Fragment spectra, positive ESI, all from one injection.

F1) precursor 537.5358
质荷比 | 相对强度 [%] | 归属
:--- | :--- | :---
281.2950 | 16 | C18H37N2+
282.2794 | 100 | C18H36NO+
283.2827 | 21 | 
284.2855 | 2 | 
299.3054 | 20 | C18H39N2O+
300.3087 | 4 | 
537.5347 | 3 | C34H69N2O2+ (precursor)
Tentatively N-[2-(hexadecanoylamino)ethyl]hexadecanamide, CCCCCCCCCCCCCCCC(=O)NCCNC(=O)CCCCCCCCCCCCCCC or a related isomer (C34H68N2O2, [M+H]+). Class: Fatty Acyls. (p = 0.68). RT 11.7 min.
Chance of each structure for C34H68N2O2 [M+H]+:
- N-[2-(hexadecanoylamino)ethyl]hexadecanamide, CCCCCCCCCCCCCCCC(=O)NCCNC(=O)CCCCCCCCCCCCCCC (0.68)
- none of these (0.32)

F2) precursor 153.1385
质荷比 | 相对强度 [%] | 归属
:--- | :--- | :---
96.0816 | 11 | C6H10N+
98.0846 | 4 | 
110.0727 | 4 | 
111.0903 | 4 | 
112.0931 | 4 | 
125.1073 | 9 | C7H13N2+
137.1028 | 4 | 
153.1385 | 100 | C9H17N2+ (precursor)
The ion is C9H17N2+. Class: Azepanes. A better scan would help confirm this. (p = 0.96). RT 12.2 min.

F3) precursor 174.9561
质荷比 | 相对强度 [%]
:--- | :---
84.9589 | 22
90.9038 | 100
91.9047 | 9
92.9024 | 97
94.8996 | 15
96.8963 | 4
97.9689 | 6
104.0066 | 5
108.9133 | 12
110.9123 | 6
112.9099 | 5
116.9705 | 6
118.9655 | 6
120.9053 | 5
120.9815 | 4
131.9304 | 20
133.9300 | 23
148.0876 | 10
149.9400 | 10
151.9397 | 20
Reads as inorganic or metal-containing ion. (p = 0.80). RT 12.3 min.

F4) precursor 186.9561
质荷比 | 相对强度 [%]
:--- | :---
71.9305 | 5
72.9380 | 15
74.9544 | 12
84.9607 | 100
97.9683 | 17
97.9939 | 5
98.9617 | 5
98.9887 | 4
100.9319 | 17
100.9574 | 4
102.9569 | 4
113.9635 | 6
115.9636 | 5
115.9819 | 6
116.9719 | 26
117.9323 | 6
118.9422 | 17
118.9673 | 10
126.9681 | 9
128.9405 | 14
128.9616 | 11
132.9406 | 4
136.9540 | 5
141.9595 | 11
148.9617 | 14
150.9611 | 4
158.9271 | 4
Reads as inorganic or metal-containing ion. (p = 0.80). RT 12.5 min.

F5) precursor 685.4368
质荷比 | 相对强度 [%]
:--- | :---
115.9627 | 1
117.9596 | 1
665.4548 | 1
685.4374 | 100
Ion formula probably C42H63NaO4P+. A better scan would help confirm this. RT 11.5 min.

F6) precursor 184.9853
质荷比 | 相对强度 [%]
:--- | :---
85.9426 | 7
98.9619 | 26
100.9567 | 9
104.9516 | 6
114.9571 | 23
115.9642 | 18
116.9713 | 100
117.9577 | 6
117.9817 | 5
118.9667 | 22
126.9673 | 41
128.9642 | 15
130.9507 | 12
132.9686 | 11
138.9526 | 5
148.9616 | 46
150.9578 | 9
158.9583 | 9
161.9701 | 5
Reads as inorganic or metal-containing ion. (p = 0.80). RT 11.8 min.

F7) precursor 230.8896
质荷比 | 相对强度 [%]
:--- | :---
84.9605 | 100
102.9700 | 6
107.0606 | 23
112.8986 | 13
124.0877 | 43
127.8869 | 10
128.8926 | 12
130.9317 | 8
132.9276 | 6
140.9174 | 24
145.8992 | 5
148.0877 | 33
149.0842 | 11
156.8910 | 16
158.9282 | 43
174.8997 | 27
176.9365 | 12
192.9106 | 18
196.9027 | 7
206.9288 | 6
Reads as inorganic or metal-containing ion. (p = 0.80). RT 12.4 min.

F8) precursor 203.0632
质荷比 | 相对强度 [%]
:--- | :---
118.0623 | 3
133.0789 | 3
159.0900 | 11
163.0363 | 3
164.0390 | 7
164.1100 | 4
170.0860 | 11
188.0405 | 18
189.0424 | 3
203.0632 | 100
The ion is C11H11N2S+. A better scan would help confirm this. RT 12.2 min.

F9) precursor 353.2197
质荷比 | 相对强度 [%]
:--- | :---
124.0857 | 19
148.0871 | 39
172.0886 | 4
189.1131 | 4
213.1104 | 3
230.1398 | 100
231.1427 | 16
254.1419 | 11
Likely magnesium adduct ion: MgC13H35N3O4S+. A better scan would help confirm this. (p = 0.69). RT 12.3 min.

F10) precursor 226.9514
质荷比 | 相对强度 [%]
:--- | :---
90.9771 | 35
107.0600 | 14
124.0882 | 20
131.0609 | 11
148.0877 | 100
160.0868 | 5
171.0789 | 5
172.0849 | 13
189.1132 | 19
Reads as inorganic or metal-containing ion. A better scan would help confirm this. (p = 0.78). RT 12.2 min.

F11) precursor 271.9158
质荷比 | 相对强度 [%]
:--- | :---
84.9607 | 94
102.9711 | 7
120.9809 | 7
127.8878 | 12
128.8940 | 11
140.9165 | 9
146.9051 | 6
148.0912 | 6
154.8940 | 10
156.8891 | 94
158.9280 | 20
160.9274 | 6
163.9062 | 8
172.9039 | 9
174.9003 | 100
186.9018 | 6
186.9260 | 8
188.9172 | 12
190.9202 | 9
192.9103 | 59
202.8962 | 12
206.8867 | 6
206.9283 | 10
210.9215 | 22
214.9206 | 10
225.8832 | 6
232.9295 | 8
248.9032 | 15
Reads as inorganic or metal-containing ion. (p = 0.80). RT 12.4 min.

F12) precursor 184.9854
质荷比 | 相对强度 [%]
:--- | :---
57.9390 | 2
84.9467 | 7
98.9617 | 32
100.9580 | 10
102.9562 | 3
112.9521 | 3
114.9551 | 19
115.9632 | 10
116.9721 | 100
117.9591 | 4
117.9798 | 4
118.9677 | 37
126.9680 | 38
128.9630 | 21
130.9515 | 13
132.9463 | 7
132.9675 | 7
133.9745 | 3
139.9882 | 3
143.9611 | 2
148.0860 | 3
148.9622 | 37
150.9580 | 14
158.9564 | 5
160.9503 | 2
Reads as inorganic or metal-containing ion. (p = 0.80). RT 12.3 min.

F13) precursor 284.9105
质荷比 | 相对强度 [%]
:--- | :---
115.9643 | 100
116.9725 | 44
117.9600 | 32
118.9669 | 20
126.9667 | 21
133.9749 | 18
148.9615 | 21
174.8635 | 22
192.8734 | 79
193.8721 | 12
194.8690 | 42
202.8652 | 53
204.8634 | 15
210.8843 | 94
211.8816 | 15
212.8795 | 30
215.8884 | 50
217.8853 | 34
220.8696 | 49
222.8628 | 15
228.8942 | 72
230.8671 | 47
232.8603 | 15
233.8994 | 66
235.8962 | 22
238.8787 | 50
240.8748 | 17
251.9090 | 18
Reads as inorganic or metal-containing ion. (p = 0.80). RT 11.5 min.

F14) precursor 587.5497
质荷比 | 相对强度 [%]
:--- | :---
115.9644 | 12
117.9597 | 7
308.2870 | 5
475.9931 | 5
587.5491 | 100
Reads as inorganic or metal-containing ion. A better scan would help confirm this. (p = 0.78). RT 11.5 min.

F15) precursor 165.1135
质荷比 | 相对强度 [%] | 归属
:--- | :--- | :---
66.0365 | 10 | 
80.0492 | 11 | C5H6N+
83.0607 | 28 | C4H7N2+
95.0593 | 9 | 
107.0609 | 19 | C6H7N2+
108.0665 | 5 | 
109.0763 | 9 | C6H9N2+
120.0824 | 7 | 
121.0871 | 18 | 
122.0774 | 9 | 
123.0778 | 10 | 
124.0876 | 100 | C6H10N3+
125.0689 | 12 | 
125.0872 | 9 | 
131.0735 | 6 | 
132.0690 | 6 | 
136.0880 | 5 | 
136.1126 | 8 | 
147.0925 | 11 | 
148.0872 | 36 | C8H10N3+
148.1117 | 7 | 
149.0725 | 6 | 
163.1008 | 4 | 
The ion is C8H13N4+. A better scan would help confirm this. (p = 0.94). RT 12.2 min.

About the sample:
Species: Acinonyx jubatus
MS platform: maXis
Study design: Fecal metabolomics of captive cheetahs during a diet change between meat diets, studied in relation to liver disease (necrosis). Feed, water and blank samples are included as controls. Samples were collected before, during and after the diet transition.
Health: healthy
Treatment: diet change to new meat diet
Method: C18 positive ESI maXis
Material: feces
Time: DAY 12
Project: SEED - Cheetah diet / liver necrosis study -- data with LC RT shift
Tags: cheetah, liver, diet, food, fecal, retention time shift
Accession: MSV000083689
